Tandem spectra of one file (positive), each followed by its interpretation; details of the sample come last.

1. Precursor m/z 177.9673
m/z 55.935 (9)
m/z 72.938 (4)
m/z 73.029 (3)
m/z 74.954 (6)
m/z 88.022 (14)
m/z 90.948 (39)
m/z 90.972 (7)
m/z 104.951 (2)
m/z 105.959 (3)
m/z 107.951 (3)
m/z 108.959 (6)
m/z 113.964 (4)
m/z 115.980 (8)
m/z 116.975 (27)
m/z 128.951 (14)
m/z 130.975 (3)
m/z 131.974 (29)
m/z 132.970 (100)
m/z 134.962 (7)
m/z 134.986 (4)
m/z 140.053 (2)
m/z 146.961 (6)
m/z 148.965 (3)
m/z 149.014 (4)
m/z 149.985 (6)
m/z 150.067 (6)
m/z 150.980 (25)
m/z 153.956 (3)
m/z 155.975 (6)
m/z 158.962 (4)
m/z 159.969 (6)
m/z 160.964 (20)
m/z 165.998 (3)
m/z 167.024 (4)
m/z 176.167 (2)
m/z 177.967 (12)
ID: Reads as inorganic or metal-containing ion. (p = 0.80). Observed at 0.4 min.

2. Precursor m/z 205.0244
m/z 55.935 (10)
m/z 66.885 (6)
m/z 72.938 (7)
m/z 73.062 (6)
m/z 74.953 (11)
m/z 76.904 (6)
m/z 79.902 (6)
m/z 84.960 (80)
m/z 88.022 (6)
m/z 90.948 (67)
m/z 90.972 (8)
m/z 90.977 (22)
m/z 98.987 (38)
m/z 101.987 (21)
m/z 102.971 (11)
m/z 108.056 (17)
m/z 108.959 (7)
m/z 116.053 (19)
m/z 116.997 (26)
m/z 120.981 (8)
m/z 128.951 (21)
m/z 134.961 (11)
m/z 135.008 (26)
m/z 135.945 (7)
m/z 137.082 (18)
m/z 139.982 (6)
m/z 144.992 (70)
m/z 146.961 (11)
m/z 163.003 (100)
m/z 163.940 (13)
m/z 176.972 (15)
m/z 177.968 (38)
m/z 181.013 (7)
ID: Reads as inorganic or metal-containing ion. (p = 0.80). Observed at 0.8 min.

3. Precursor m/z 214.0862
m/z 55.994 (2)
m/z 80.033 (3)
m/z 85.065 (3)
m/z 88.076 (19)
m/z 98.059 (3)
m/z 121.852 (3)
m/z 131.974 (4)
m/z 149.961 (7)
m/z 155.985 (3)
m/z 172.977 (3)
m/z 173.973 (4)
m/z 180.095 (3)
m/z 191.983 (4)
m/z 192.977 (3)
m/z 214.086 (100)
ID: By mass alone: 88.076 C4H10NO+, 85.065 C5H9O+. No formula scored well. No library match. Observed at 1.0 min.

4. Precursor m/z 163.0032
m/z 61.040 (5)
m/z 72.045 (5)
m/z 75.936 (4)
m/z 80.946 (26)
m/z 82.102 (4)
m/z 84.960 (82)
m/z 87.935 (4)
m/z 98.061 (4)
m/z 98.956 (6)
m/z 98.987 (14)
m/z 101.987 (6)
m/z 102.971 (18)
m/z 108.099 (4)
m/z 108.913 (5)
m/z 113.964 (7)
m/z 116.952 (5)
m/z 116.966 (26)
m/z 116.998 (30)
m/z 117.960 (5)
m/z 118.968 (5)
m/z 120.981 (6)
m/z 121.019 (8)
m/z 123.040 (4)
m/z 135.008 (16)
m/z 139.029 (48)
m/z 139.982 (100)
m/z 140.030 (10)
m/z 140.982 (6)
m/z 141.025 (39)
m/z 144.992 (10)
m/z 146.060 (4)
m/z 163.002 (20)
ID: Reads as inorganic or metal-containing ion. (p = 0.80). Observed at 1.3 min.

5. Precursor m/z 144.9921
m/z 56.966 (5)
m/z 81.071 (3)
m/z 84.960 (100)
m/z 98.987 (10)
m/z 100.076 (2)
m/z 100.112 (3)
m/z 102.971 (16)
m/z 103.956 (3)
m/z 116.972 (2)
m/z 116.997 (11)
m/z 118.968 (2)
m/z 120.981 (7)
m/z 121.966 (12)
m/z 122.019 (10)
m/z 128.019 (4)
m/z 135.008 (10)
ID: Reads as inorganic or metal-containing ion. (p = 0.80). Observed at 1.3 min.

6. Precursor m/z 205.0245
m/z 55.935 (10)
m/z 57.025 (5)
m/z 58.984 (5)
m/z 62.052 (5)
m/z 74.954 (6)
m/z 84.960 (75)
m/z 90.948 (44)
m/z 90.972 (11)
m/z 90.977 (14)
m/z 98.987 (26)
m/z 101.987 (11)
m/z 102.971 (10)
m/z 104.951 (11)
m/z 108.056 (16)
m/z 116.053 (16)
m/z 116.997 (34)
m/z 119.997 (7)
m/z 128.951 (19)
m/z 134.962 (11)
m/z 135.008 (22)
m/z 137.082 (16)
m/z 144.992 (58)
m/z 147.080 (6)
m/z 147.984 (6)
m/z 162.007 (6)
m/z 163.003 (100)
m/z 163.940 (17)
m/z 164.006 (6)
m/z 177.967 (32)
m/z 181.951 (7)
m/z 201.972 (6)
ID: Reads as inorganic or metal-containing ion. (p = 0.80). Observed at 1.8 min.

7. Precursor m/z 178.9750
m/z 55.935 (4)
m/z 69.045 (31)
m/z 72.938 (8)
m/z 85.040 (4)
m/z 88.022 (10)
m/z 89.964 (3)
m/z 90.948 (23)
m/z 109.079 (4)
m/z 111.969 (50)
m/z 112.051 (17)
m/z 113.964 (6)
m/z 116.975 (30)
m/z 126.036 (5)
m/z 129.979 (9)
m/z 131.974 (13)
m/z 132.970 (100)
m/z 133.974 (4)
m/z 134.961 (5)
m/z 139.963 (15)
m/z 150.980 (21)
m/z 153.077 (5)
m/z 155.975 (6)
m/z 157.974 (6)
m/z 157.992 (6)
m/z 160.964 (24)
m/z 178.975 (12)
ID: Reads as inorganic or metal-containing ion. (p = 0.80). Observed at 2.0 min.

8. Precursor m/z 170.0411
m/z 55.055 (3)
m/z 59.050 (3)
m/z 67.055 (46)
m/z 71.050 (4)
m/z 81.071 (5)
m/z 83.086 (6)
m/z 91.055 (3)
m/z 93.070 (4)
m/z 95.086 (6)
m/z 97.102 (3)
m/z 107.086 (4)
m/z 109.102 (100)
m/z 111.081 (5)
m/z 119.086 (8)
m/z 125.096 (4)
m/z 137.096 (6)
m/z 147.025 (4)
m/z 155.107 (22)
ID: No formula scored well. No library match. Observed at 2.6 min.

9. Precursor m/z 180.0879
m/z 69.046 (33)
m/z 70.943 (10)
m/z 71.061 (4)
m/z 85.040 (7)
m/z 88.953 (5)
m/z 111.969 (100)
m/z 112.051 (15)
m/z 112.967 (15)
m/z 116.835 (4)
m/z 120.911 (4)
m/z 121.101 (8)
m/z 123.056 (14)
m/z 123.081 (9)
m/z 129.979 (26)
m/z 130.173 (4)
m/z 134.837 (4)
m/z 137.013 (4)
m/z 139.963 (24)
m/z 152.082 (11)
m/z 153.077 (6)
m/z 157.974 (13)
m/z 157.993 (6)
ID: By mass alone: 153.077 C6H9N4O+, 152.082 C7H10N3O+, 123.081 C8H11O+, 123.056 C6H7N2O+, 112.051 C4H6N3O+, 85.040 C3H5N2O+. No formula scored well. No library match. Observed at 2.6 min.

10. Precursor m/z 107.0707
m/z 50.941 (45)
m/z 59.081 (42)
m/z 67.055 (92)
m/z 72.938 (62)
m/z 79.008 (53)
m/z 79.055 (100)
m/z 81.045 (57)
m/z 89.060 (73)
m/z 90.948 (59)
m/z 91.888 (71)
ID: The ion is C4H11O3+. A better scan would help confirm this. Much of the strong signal is not assigned to this ion. Observed at 2.8 min.

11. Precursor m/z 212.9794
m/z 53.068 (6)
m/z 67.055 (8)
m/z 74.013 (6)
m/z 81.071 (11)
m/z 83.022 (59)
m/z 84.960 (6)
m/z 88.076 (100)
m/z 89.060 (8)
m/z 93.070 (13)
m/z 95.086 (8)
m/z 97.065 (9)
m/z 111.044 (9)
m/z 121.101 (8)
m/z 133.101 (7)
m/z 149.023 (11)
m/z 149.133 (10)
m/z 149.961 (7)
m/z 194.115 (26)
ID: No formula scored well. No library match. Observed at 3.3 min.

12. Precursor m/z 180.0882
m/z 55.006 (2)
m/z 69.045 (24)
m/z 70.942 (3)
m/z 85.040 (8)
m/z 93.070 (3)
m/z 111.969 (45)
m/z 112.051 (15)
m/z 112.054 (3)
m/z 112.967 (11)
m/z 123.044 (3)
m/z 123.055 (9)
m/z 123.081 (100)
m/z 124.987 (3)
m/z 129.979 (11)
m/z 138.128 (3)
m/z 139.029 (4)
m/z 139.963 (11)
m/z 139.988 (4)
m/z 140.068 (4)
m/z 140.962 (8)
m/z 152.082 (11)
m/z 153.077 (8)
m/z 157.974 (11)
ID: By mass alone: 153.077 C6H9N4O+, 152.082 C7H10N3O+, 123.081 C8H11O+, 123.055 C6H7N2O+, 112.051 C4H6N3O+, 85.040 C3H5N2O+. No formula scored well. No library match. Observed at 3.5 min.

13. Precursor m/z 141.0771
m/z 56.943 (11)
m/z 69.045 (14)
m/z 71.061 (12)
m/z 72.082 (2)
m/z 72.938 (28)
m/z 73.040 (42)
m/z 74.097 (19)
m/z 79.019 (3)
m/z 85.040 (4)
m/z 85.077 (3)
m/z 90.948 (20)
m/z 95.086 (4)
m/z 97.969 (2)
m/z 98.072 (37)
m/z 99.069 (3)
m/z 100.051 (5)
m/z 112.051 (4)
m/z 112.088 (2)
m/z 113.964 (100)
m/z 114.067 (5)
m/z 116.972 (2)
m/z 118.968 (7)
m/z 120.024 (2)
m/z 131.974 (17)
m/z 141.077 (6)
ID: Tentative composition C5H9N4O+. Much of the strong signal is not assigned to this ion. Observed at 4.6 min.

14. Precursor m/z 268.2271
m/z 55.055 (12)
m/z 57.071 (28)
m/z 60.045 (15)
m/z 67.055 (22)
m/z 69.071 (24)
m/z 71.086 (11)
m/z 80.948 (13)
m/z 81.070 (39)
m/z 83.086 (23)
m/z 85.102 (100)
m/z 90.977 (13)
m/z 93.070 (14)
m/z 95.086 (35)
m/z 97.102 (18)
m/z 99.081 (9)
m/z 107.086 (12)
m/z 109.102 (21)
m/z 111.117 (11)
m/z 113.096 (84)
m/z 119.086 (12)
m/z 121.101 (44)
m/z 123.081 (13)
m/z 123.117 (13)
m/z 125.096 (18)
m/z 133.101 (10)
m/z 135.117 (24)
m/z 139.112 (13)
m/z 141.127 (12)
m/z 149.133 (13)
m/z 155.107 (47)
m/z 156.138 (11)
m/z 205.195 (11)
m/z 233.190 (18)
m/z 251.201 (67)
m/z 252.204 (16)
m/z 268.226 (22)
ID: C16H30NO2+; most likely C16H26O2 as [M+NH4]+. No structure assigned. (p = 0.78). Observed at 4.8 min.
Fragment ions: 55.055: C4H7+; 57.071: C4H9+; 67.055: C5H7+; 69.071: C5H9+; 71.086: C5H11+; 81.070: C6H9+; 83.086: C6H11+; 85.102: C6H13+; 93.070: C7H9+; 95.086: C7H11+; 97.102: C7H13+; 99.081: C6H11O+; 107.086: C8H11+; 109.102: C8H13+; 111.117: C8H15+; 113.096: C7H13O+; 119.086: C9H11+; 121.101: C9H13+; 123.081: C8H11O+; 123.117: C9H15+; 125.096: C8H13O+; 133.101: C10H13+; 135.117: C10H15+; 139.112: C9H15O+; 141.127: C9H17O+; 149.133: C11H17+; 155.107: C9H15O2+; 156.138: C9H18NO+; 205.195: C15H25+ (loss of CH5NO2); 233.190: C16H25O+ (loss of H2O + NH3); 251.201: C16H27O2+ (loss of NH3); 268.226: C16H30NO2+ (precursor)

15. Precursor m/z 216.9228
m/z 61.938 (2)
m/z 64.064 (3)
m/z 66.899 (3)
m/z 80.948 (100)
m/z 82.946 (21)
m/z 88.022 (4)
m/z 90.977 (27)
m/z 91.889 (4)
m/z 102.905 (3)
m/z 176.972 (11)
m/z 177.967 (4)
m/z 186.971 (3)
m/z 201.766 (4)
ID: Likely salt cluster ion: C2O2ClF3Na3+. (p = 0.97). Observed at 4.9 min.

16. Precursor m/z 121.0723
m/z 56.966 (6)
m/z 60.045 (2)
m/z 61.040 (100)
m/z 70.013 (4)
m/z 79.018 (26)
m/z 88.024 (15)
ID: Tentative composition C2H9N4O2+. (p = 0.90). Observed at 5.0 min.

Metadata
Acquired on: Q Exactive
Study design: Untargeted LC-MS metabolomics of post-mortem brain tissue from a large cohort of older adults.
Material: standard mix
Run type: standard
Title: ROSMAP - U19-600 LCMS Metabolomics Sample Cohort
Tags: brain
Accession: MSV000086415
